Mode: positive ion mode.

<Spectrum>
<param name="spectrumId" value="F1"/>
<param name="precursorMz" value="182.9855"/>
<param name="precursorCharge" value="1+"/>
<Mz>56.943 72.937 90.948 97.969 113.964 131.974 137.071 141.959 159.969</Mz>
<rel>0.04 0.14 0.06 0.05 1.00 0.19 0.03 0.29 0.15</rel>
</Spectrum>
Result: Likely inorganic or metal-containing ion. Estimated probability 0.80. tR 0.6 min.

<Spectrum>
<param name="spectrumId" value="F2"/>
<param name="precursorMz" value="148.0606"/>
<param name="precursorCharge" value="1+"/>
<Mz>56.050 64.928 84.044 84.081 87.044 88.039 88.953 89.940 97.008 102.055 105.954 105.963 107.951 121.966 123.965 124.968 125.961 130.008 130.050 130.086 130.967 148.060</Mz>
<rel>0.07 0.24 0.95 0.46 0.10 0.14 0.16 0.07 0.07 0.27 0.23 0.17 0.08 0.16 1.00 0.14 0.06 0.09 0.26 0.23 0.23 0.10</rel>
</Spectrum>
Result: The ion is C5H10NO4+. Some main peaks are unassigned, so the spectrum may be mixed. tR 0.7 min.

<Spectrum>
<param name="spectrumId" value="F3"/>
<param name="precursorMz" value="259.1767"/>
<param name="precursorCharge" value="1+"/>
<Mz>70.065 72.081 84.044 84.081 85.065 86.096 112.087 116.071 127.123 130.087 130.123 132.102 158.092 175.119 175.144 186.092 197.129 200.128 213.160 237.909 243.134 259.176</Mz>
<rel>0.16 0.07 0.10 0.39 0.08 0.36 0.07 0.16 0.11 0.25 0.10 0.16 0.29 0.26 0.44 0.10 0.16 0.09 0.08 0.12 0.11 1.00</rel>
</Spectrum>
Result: Likely formula C11H22N4O3 ([M+H]+, ion C11H23N4O3+). Estimated probability 0.77. tR 0.7 min.
Annotated peaks: 70.065 C4H8N+; 72.081 C4H10N+; 84.044 C4H6NO+; 84.081 C5H10N+; 85.065 C5H9O+; 86.096 C5H12N+; 112.087 C5H10N3+; 116.071 C5H10NO2+; 127.123 C7H15N2+; 130.087 C6H12NO2+; 130.123 C7H16NO+; 132.102 C6H14NO2+; 158.092 C6H12N3O2+; 175.119 C6H15N4O2+ (C5H8O lost); 175.144 C8H19N2O2+ (C3H4N2O lost); 197.129 C10H17N2O2+ (CH6N2O lost); 200.128 C10H18NO3+ (CH5N3 lost); 259.176 C11H23N4O3+ precursor

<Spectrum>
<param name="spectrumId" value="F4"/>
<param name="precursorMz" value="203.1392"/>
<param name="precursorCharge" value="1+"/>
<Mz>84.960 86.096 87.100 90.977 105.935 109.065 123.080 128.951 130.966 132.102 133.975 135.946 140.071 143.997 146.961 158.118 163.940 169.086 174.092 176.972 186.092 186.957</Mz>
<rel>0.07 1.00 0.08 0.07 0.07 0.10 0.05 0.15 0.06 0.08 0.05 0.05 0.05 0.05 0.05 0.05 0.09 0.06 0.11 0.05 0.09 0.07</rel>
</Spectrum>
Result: Likely formula C9H18N2O3 ([M+H]+, ion C9H19N2O3+). Estimated probability 0.79. tR 0.8 min.
Annotated peaks: 86.096 C5H12N+; 109.065 C7H9O+ (C2H10N2O2 lost); 123.080 C8H11O+ (CH8N2O2 lost); 132.102 C6H14NO2+ (C3H5NO lost); 140.071 C7H10NO2+ (C2H9NO lost); 158.118 C8H16NO2+ (CH3NO lost)
Chance of each structure for C9H18N2O3 [M+H]+: Leu-ala, CC(C)CC(N)C(=O)NC(C)C(=O)O, p=5%; Ala-Leu, CC(C)CC(NC(=O)C(C)N)C(=O)O, p=3%; Ala-Ile, CCC(C)C(NC(=O)C(C)N)C(=O)O, p=3%; H-Beta-Ala-Leu-OH, CC(C)CC(NC(=O)CCN)C(=O)O, p=3%; something else, p=86%

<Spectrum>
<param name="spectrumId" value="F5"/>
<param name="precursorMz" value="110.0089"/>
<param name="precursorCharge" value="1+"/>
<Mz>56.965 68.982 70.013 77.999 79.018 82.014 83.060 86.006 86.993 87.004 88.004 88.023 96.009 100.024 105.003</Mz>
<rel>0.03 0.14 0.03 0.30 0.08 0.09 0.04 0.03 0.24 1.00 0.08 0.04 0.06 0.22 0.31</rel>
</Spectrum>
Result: Probably not a sample metabolite as such: magnesium adduct ion, MgC3H4NO2+. Estimated probability 0.94. tR 0.7 min.

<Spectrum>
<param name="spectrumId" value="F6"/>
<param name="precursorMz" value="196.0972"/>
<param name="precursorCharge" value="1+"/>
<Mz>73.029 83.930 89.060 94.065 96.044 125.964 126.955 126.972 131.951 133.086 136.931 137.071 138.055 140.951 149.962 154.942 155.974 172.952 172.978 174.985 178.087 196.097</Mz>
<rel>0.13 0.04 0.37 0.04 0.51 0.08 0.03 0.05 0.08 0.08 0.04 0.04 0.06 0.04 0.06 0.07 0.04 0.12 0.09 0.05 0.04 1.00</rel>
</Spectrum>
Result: Likely formula C10H13NO3 ([M+H]+, ion C10H14NO3+). Estimated probability 0.73. tR 0.6 min.
Annotated peaks: 73.029 C3H5O2+; 89.060 C4H9O2+; 94.065 C6H8N+; 96.044 C5H6NO+; 138.055 C7H8NO2+ (C3H6O lost); 178.087 C10H12NO2+ (H2O lost); 196.097 C10H14NO3+ precursor

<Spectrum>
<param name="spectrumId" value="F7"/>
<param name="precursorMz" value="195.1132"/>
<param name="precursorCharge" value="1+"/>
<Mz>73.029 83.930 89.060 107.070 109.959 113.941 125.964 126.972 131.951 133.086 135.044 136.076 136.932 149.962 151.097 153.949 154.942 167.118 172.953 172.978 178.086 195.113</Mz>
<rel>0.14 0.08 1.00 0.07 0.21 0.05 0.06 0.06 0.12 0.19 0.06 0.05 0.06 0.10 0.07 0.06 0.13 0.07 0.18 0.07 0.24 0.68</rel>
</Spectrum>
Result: Best ion formula, uncertain: C10H15N2O2+. Estimated probability 0.86. tR 0.6 min.
Annotated peaks: 73.029 C3H5O2+; 135.044 C8H7O2+ (C2H8N2 lost); 136.076 C8H10NO+ (C2H5NO lost); 167.118 C9H15N2O+ (CO lost); 178.086 C10H12NO2+ (NH3 lost); 195.113 C10H15N2O2+ precursor

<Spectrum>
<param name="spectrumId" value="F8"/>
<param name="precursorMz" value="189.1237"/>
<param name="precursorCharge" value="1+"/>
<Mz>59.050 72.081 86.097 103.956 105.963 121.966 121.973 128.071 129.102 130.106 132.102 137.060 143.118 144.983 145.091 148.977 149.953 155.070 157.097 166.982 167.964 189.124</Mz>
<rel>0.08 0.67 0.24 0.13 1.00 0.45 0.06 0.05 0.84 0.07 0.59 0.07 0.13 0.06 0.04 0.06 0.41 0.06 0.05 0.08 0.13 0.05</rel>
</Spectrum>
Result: Likely formula C8H16N2O3 ([M+H]+, ion C8H17N2O3+). Estimated probability 0.92. tR 0.7 min.
Annotated peaks: 59.050 C3H7O+; 72.081 C4H10N+; 86.097 C5H12N+; 128.071 C6H10NO2+ (C2H7NO lost); 129.102 C6H13N2O+ (C2H4O2 lost); 132.102 C6H14NO2+ (C2H3NO lost); 143.118 C7H15N2O+ (CH2O2 lost); 157.097 C7H13N2O2+ (CH4O lost); 189.124 C8H17N2O3+ precursor

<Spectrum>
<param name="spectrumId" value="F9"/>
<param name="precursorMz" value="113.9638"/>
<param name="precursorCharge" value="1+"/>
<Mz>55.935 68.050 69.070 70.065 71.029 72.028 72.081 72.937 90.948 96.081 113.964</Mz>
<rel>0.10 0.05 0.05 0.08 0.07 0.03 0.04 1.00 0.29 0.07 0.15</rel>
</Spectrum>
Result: Probably not a sample metabolite as such: iron adduct ion, FeC2H4NO+. Estimated probability 0.97. tR 0.6 min.

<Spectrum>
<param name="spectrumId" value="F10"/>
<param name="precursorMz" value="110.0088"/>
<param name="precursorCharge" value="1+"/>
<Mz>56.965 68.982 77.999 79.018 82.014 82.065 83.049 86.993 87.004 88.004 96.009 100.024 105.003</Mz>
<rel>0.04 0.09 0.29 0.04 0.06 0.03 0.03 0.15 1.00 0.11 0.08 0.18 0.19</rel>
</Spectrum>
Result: Probably not a sample metabolite as such: magnesium adduct ion, MgC3H4NO2+. Estimated probability 0.94. tR 0.6 min.

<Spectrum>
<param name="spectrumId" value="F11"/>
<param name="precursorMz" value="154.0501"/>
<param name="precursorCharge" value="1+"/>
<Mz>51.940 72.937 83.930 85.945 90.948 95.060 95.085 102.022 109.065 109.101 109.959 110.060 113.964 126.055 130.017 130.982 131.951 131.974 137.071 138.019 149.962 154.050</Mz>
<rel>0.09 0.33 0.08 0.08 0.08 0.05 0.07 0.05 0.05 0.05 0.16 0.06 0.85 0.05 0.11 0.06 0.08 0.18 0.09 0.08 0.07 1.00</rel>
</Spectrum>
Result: Best ion formula, uncertain: C7H8NO3+. A better scan would help confirm this. tR 0.6 min.

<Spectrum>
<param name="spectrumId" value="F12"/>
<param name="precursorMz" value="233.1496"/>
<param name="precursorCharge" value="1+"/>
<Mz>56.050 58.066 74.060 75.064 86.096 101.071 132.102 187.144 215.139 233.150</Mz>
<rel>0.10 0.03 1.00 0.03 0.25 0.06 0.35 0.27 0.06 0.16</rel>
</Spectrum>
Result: Likely formula C10H20N2O4 ([M+H]+, ion C10H21N2O4+). Estimated probability 0.99. tR 0.6 min.
Annotated peaks: 56.050 C3H6N+; 74.060 C3H8NO+; 86.096 C5H12N+; 101.071 C4H9N2O+; 132.102 C6H14NO2+; 187.144 C9H19N2O2+ (CH2O2 lost); 215.139 C10H19N2O3+ (H2O lost); 233.150 C10H21N2O4+ precursor
Chance of each structure for C10H20N2O4 [M+H]+: Threonylleucine, CC(C)CC(NC(=O)C(N)C(C)O)C(=O)O, p=30%; Thr-Ile, CCC(C)C(NC(=O)C(N)C(C)O)C(=O)O, p=10%; something else, p=60%

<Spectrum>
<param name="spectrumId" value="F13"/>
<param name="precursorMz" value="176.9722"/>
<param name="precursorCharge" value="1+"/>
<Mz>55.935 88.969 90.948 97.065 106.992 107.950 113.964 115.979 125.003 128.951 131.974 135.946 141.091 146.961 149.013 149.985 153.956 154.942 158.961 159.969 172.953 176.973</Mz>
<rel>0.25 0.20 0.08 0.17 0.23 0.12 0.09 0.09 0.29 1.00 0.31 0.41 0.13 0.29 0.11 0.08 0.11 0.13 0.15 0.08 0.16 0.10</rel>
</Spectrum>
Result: Likely inorganic or metal-containing ion. Estimated probability 0.80. tR 0.7 min.

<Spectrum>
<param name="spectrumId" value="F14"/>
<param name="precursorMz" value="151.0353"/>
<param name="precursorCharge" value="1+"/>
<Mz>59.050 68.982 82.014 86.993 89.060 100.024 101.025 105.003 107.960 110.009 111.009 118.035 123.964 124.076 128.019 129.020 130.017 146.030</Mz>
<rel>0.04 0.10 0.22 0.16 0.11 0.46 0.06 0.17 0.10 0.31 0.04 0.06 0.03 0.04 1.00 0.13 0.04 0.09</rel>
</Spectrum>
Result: Probably not a sample metabolite as such: magnesium adduct ion, MgC5H7N2O2+. Estimated probability 0.79. tR 0.7 min.

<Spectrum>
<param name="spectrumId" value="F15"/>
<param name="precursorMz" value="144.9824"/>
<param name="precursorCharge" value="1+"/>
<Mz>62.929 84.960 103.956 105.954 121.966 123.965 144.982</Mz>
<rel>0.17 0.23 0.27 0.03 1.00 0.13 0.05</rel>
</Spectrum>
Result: Likely inorganic or metal-containing ion. Estimated probability 0.80. tR 0.6 min.

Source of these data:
Organism or sample type: Homo sapiens
Instrument: Q Exactive
Preparation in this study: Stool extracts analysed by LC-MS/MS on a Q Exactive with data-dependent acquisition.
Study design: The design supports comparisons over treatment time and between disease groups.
Material: feces
Clinical group: ulcerative colitis
Time: week 6
Project: Untargeted Metabolomics Samples UCSD
MassIVE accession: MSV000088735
